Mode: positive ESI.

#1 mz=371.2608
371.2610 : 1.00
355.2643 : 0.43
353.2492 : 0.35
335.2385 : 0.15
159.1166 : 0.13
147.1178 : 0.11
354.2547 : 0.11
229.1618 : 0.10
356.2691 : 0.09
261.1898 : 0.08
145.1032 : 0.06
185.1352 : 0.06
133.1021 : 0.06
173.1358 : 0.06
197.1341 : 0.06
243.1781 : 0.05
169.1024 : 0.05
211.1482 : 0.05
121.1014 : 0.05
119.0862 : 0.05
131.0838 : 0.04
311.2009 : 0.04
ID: Fragment formulas: 353.2492 C24H33O2+, 335.2385 C24H31O+. The ion is C24H35O3+. May be an in-source fragment. Observed at 5.2 min.

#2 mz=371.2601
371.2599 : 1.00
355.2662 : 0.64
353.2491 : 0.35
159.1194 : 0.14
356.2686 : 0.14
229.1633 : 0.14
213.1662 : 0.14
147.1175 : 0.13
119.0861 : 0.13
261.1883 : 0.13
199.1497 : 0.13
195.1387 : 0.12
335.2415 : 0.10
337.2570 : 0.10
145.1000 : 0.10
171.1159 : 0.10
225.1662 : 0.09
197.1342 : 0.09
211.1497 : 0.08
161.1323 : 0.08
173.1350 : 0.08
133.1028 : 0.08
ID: Main product ions: 353.2491 C24H33O2+, 199.1497 C15H19+, 195.1387 C12H19O2+, 147.1175 C11H15+, 145.1000 C11H13+, 119.0861 C9H11+. The ion is C24H35O3+. May be an in-source fragment. Observed at 5.3 min.

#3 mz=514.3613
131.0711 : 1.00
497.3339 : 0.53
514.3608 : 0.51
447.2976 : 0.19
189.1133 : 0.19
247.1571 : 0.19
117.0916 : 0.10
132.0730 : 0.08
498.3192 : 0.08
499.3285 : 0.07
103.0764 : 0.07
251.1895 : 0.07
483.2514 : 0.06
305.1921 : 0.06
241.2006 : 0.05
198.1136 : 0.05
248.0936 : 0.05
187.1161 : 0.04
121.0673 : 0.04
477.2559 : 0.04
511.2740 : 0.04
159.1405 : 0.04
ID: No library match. Formula: undetermined. Mass differences fit NH3 to 497.3339. Low-mass fragments fit 103.0764 C5H11O2+. Observed at 5.3 min.

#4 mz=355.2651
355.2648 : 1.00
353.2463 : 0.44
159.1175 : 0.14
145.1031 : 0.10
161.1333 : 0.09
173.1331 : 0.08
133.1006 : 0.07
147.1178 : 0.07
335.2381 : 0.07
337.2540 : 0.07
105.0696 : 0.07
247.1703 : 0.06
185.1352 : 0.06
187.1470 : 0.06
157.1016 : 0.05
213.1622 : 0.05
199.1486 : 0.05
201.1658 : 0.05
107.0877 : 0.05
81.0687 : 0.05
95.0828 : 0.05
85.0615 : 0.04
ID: Peaks explained: 173.1331 C13H17+, 161.1333 C12H17+, 159.1175 C12H15+, 133.1006 C10H13+. The ion is C24H35O2+. Observed at 5.3 min.

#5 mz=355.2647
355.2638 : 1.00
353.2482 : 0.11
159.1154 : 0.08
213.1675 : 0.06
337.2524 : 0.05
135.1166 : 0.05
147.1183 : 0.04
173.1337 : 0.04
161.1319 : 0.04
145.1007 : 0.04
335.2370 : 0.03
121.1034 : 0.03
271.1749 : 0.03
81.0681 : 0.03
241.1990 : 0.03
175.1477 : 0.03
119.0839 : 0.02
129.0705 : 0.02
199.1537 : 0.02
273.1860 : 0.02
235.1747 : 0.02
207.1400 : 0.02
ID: Fragment formulas: 337.2524 C24H33O+, 159.1154 C12H15+, 147.1183 C11H15+, 135.1166 C10H15+. Ion formula probably C24H35O2+. Observed at 5.3 min.

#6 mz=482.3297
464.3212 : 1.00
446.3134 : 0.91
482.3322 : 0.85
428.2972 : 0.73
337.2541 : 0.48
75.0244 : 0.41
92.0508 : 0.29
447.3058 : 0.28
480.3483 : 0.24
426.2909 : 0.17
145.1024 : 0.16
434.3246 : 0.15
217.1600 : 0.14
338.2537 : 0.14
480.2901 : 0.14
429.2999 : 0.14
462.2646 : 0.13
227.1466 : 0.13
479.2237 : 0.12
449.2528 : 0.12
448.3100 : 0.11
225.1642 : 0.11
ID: Fragment formulas: 464.3212 C27H46NO3S+, 428.2972 C27H42NOS+. Tentatively CSCCNC(=O)CCC(C)C1CCC2C3C(O)CC4CC(O)CCC4(C)C3CC(O)C12C or a related isomer (C27H47NO4S, [M+H]+). Class: Steroids and steroid derivatives. Observed at 5.3 min.
Candidates for C27H47NO4S [M+H]+, with the chance of each: CSCCNC(=O)CCC(C)C1CCC2C3C(O)CC4CC(O)CCC4(C)C3CC(O)C12C 0.41; CSCCNC(=O)CCC(C)C1CCC2C3C(O)C(O)C4CC(O)CCC4(C)C3CCC12C 0.12; something else 0.47

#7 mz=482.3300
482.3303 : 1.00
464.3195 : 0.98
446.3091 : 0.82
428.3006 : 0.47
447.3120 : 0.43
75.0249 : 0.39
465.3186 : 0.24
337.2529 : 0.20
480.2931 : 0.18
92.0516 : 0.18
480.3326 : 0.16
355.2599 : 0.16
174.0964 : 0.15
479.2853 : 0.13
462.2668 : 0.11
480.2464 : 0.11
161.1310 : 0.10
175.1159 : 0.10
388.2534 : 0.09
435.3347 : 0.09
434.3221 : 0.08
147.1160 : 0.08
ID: Fragment formulas: 464.3195 C27H46NO3S+, 446.3091 C27H44NO2S+, 428.3006 C27H42NOS+, 355.2599 C24H35O2+, 92.0516 C3H10NS+, 75.0249 C3H7S+. C27H48NO4S+; most likely C27H47NO4S as [M+H]+. No structure assigned. Class: Steroids and steroid derivatives. Observed at 5.3 min.
Candidates for C27H47NO4S [M+H]+, with the chance of each: CSCCNC(=O)CCC(C)C1CCC2C3C(O)C(O)C4CC(O)CCC4(C)C3CCC12C 0.21; CSCCNC(=O)CCC(C)C1CCC2C3C(O)CC4CC(O)CCC4(C)C3CC(O)C12C 0.20; something else 0.59

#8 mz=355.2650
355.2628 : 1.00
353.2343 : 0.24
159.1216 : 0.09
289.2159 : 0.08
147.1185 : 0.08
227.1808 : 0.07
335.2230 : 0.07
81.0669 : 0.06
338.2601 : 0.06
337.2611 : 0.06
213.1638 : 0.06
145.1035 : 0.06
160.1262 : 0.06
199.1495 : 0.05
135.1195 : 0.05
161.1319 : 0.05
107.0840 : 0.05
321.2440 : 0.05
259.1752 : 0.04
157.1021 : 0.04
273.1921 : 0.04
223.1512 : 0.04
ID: The ion is C24H35O2+. This scan alone may not settle the call. Observed at 5.4 min.

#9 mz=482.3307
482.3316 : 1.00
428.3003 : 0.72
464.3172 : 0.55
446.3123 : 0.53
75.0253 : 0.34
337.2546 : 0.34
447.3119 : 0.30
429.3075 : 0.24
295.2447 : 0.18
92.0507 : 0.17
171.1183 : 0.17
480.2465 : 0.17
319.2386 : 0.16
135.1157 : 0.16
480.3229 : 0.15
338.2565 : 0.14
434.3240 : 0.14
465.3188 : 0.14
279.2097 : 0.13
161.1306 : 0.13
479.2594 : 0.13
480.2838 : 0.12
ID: Tentatively CSCCNC(=O)CCC(C)C1CCC2C3C(O)CC4CC(O)CCC4(C)C3CC(O)C12C or a related isomer (C27H47NO4S, [M+H]+). Class: Steroids and steroid derivatives. This scan alone may not settle the call. Observed at 5.4 min.
Candidates for C27H47NO4S [M+H]+, with the chance of each: CSCCNC(=O)CCC(C)C1CCC2C3C(O)CC4CC(O)CCC4(C)C3CC(O)C12C 0.37; CSCCNC(=O)CCC(C)C1CCC2C3C(O)C(O)C4CC(O)CCC4(C)C3CCC12C 0.11; something else 0.52

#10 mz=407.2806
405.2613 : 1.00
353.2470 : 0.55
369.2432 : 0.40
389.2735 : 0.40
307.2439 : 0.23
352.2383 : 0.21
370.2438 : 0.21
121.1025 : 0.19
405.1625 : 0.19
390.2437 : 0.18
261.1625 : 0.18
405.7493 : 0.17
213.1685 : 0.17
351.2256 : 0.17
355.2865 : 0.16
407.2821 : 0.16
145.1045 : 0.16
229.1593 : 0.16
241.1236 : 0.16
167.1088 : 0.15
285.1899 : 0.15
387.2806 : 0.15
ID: Assigned ions: 353.2470 C24H33O2+, 307.2439 C23H31+, 121.1025 C9H13+. Ion formula probably C24H39O5+. Observed at 5.4 min.

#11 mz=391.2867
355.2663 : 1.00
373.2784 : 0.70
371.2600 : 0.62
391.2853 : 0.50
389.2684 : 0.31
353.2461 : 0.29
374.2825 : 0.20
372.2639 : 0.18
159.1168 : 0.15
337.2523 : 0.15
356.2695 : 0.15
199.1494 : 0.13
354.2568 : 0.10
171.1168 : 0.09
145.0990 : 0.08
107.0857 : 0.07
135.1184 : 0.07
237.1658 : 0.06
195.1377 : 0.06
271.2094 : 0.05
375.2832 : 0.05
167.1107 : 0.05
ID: Fragment formulas: 355.2663 C24H35O2+, 159.1168 C12H15+. The ion is C24H39O4+. Observed at 5.4 min.

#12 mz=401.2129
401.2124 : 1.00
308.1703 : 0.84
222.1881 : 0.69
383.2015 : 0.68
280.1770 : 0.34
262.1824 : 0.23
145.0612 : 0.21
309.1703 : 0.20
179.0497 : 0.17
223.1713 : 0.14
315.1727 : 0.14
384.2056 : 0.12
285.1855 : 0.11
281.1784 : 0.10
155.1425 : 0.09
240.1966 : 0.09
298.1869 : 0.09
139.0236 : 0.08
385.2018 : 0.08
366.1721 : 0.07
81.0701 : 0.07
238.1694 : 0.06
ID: C19H33N2O5S+; most likely C19H32N2O5S as [M+H]+. No structure assigned. Observed at 5.4 min.

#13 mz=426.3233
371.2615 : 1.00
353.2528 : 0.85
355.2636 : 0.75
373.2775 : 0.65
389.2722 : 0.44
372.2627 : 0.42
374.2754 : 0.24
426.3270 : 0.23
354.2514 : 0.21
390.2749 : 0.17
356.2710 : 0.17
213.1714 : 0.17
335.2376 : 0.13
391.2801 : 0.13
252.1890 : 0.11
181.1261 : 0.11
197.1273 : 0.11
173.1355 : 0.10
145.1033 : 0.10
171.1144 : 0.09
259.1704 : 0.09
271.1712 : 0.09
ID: Ion formula probably C24H44NO5+. This scan alone may not settle the call. Observed at 5.4 min.

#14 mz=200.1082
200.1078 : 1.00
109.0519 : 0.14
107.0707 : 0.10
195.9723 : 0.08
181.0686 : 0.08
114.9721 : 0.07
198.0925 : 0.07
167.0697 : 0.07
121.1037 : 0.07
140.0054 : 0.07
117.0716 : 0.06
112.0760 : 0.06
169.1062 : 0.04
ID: Ion formula probably C13H14NO+. This scan alone may not settle the call. Observed at 5.4 min.

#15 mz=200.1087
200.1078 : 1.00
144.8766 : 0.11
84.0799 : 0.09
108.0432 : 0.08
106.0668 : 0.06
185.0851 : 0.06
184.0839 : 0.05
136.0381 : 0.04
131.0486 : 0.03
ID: Ion formula probably C13H14NO+. This scan alone may not settle the call. Observed at 5.4 min.

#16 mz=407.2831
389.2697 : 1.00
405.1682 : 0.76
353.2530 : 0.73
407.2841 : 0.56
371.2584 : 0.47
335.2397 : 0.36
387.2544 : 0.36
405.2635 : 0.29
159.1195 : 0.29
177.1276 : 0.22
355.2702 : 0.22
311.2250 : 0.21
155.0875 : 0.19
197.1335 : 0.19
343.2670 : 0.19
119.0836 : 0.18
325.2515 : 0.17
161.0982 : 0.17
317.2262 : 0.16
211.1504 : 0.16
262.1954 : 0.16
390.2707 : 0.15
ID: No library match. Formula: undetermined. Mass differences fit H2O to 389.2697, 2 H2O to 371.2584, CH2O2 + H2O to 343.2670. Observed at 5.4 min.

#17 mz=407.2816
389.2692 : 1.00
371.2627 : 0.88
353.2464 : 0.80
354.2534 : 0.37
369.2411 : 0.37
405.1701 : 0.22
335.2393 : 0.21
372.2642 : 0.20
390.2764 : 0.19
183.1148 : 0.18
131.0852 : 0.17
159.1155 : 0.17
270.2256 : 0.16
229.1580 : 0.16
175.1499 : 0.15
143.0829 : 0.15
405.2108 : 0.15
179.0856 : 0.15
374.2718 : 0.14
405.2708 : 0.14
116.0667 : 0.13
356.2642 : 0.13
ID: Fragments: 389.2692 C24H37O4+, 353.2464 C24H33O2+, 335.2393 C24H31O+, 131.0852 C10H11+. C24H39O5+; most likely C24H38O5 as [M+H]+. No structure assigned. Observed at 5.4 min.

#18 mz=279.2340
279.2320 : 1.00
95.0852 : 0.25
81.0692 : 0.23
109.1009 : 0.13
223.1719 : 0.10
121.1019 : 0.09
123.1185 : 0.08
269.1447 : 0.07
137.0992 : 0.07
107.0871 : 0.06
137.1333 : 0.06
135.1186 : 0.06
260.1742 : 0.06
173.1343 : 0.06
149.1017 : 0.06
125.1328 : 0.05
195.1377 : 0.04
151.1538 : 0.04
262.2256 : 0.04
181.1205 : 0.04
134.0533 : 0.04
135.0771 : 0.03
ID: Assigned ions: 95.0852 C7H11+, 81.0692 C6H9+. The ion is C18H31O2+. Observed at 5.5 min.

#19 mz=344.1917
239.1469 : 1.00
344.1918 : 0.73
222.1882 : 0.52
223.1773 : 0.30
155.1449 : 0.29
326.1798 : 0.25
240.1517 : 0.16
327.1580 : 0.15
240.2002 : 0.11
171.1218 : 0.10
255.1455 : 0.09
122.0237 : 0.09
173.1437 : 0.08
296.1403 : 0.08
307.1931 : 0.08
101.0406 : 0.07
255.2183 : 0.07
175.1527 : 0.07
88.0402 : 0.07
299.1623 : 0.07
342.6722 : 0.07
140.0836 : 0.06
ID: Ion formula probably C17H30NO4S+. This scan alone may not settle the call. Observed at 5.5 min.

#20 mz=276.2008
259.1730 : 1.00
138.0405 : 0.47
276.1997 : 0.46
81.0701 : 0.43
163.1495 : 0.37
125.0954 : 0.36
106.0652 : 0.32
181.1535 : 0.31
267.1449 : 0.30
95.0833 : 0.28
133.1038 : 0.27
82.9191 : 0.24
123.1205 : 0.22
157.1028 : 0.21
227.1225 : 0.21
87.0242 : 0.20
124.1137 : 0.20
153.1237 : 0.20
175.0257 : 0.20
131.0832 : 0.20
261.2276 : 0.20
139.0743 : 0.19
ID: Ion formula probably C14H30NO2S+. This scan alone may not settle the call. Observed at 5.5 min.

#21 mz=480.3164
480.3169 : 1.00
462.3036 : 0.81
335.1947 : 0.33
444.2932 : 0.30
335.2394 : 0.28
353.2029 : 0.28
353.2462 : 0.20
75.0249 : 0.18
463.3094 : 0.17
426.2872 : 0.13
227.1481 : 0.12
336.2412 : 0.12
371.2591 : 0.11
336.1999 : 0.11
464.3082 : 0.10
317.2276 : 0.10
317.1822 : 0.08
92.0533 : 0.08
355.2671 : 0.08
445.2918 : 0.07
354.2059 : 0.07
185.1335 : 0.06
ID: Peaks explained: 462.3036 C27H44NO3S+, 444.2932 C27H42NO2S+, 353.2462 C24H33O2+, 75.0249 C3H7S+. Tentatively CSCCNC(=O)CCC(C)C1CCC2C3C(=O)CC4CC(O)CCC4(C)C3CC(O)C12C or a related isomer (C27H45NO4S, [M+H]+). Class: Steroids and steroid derivatives. Observed at 5.5 min.
Candidates for C27H45NO4S [M+H]+, with the chance of each: CSCCNC(=O)CCC(C)C1CCC2C3C(=O)CC4CC(O)CCC4(C)C3CC(O)C12C 0.42; something else 0.58

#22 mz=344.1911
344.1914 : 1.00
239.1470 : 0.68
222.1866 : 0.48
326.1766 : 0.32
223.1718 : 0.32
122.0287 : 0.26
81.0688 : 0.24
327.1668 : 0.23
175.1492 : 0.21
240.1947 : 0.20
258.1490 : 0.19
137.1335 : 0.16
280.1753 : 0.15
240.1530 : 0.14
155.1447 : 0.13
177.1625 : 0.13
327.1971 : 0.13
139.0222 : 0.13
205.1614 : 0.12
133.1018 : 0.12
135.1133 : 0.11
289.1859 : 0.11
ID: Fragment formulas: 326.1766 C17H28NO3S+, 239.1470 C14H23OS+, 222.1866 C14H24NO+. C17H30NO4S+; most likely C17H29NO4S as [M+H]+. No structure assigned. Observed at 5.5 min.

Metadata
Organism: Mus musculus
Acquired on: maXis
Preparation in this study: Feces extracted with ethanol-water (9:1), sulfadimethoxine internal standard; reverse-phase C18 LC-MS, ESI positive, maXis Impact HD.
This injection: material: feces; treatment: high-fat diet; time: 11 months; extract: ethanol-water (9:1); method: reverse phase C18, ESI positive, maXis Impact HD; health: obese no IgA; antibiotics: none; genotype: Iga knockout; strain: C57Bl/6
Project: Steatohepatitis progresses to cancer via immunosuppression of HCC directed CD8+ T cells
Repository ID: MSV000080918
